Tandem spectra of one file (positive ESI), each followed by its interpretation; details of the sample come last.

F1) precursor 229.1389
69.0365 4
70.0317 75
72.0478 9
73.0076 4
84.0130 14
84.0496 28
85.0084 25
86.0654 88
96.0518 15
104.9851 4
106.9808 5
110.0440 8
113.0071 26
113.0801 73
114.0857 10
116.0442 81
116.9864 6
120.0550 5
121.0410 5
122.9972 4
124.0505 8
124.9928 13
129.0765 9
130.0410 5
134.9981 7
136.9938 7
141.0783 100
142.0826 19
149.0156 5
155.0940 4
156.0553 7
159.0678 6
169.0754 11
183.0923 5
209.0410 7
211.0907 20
By mass alone: 124.0505 C5H6N3O+. tR 0.9 min.

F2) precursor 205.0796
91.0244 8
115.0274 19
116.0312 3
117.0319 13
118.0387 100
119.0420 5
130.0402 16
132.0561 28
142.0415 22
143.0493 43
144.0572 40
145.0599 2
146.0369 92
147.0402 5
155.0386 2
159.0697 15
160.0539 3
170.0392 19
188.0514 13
No annotation. tR 0.9 min.

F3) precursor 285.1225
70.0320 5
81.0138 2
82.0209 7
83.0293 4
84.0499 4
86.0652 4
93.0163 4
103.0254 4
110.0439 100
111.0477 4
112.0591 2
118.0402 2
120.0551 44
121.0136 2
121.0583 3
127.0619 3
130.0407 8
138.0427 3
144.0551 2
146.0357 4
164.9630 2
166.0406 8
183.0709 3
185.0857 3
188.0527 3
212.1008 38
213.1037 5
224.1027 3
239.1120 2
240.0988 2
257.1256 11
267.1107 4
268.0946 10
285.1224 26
Neutral losses: NH3 to 268.0946. By mass alone: 120.0551 C6H6N3+. tR 1.0 min.

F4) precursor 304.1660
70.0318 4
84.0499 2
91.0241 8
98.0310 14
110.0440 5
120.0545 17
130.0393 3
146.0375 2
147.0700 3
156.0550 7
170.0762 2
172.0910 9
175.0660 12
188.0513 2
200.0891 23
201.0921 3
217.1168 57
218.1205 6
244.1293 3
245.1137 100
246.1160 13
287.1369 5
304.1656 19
Probably not a sample metabolite as such: magnesium adduct ion, MgC14H29O3Cl+. tR 1.0 min.

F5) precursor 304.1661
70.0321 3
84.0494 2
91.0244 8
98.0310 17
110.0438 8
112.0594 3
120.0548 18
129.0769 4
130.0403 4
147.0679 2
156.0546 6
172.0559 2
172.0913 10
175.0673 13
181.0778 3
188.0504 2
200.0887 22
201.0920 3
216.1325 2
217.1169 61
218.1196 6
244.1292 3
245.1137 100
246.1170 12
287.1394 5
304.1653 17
Probably not a sample metabolite as such: magnesium adduct ion, MgC14H29O3Cl+. tR 1.0 min.

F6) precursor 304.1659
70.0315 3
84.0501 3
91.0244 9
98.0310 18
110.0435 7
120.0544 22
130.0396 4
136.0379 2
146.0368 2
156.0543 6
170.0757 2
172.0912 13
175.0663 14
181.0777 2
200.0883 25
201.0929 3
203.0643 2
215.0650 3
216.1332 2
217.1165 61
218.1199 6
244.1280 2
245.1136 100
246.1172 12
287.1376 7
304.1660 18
Probably not a sample metabolite as such: magnesium adduct ion, MgC14H29O3Cl+. tR 1.0 min.

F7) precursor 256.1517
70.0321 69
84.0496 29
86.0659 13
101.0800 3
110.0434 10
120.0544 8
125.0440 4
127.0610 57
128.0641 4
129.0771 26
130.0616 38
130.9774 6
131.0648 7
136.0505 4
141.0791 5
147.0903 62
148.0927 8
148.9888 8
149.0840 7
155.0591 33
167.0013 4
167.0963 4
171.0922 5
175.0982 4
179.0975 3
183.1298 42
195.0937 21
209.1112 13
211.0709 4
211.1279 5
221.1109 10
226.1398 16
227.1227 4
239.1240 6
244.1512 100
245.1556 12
Neutral losses: CH2O to 226.1398. tR 1.0 min.

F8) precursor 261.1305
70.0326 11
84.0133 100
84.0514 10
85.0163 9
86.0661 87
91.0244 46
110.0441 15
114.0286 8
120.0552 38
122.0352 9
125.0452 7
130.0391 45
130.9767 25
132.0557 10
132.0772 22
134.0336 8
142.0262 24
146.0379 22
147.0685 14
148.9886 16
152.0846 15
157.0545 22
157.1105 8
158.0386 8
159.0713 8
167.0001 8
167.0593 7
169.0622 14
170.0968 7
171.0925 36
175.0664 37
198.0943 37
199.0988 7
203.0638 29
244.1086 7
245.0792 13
By mass alone: 122.0352 C5H4N3O+, 120.0552 C6H6N3+. tR 1.1 min.

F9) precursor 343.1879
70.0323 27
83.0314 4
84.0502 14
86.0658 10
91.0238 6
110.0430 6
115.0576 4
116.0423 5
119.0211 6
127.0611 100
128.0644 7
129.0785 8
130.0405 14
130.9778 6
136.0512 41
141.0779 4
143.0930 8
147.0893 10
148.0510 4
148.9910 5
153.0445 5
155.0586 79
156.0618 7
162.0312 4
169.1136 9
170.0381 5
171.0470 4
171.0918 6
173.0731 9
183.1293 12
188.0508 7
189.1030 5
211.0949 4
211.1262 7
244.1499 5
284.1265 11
By mass alone: 171.0918 C11H11N2+, 143.0930 C5H11N4O+. tR 1.1 min.

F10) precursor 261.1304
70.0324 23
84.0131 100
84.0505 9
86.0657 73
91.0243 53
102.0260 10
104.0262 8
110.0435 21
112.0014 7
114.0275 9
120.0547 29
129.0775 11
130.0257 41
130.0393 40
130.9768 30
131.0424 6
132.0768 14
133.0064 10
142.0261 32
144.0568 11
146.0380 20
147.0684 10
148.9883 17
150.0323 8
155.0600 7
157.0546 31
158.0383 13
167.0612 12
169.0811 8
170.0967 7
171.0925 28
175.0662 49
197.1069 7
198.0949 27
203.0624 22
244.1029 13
Neutral losses: NH3 to 244.1029. tR 1.1 min.

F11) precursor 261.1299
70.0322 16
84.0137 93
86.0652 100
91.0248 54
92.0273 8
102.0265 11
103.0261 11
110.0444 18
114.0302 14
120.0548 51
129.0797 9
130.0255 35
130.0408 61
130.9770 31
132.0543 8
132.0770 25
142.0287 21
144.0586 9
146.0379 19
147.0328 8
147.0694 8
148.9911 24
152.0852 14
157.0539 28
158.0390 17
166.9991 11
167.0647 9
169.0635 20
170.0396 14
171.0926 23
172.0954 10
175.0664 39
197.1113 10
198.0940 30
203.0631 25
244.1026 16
Neutral losses: NH3 to 244.1026. tR 1.1 min.

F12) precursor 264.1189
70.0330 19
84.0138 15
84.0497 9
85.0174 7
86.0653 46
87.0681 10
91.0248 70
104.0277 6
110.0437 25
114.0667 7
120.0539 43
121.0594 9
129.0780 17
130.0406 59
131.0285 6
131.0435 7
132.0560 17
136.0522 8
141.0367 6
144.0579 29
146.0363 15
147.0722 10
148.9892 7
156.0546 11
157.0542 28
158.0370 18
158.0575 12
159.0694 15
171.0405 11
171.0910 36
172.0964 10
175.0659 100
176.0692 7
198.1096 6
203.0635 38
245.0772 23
Unassigned. tR 1.2 min.

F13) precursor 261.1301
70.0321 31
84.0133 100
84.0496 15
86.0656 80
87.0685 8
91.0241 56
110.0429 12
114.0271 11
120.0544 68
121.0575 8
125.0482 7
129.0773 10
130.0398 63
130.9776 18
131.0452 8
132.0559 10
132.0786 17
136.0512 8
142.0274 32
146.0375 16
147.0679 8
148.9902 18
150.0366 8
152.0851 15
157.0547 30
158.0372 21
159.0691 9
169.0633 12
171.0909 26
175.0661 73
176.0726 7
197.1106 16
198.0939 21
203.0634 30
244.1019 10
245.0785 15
No confident match or formula. tR 1.2 min.

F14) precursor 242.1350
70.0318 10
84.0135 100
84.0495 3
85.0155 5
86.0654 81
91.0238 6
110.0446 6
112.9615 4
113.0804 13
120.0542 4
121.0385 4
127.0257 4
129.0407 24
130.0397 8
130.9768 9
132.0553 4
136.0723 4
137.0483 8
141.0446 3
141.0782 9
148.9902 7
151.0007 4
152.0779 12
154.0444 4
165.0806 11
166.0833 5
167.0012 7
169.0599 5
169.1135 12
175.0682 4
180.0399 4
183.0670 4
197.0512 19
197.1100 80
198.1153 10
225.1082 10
Neutral losses: NH3 to 225.1082. tR 1.2 min.

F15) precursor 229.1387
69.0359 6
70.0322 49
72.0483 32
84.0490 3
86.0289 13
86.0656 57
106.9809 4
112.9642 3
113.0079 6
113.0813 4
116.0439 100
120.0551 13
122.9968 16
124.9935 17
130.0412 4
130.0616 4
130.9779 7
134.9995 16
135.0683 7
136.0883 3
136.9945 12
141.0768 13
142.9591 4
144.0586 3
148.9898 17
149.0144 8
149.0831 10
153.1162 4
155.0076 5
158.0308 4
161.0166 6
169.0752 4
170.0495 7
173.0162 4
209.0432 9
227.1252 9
By mass alone: 141.0768 C5H9N4O+. tR 1.2 min.

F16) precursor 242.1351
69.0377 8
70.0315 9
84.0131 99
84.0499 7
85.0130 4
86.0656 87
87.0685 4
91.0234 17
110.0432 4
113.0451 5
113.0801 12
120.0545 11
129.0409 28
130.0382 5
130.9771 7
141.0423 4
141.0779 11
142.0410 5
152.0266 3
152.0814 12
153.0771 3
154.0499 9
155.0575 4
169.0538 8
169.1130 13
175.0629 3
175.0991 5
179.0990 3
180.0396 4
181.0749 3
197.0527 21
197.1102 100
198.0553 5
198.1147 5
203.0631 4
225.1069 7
No confident match or formula. tR 1.2 min.

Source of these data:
Organism listed for the study: Skin microbe isolates
Mass spectrometer: impact HD
Study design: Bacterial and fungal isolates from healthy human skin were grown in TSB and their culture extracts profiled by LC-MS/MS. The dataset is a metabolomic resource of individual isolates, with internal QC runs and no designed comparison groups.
Run details: setting: human skin isolate; material: culture extract of skin isolate; extract: SPE HLB, 100% MeOH elution; medium: TSB
Title: Human Skin Microbiome Isolates
Keywords: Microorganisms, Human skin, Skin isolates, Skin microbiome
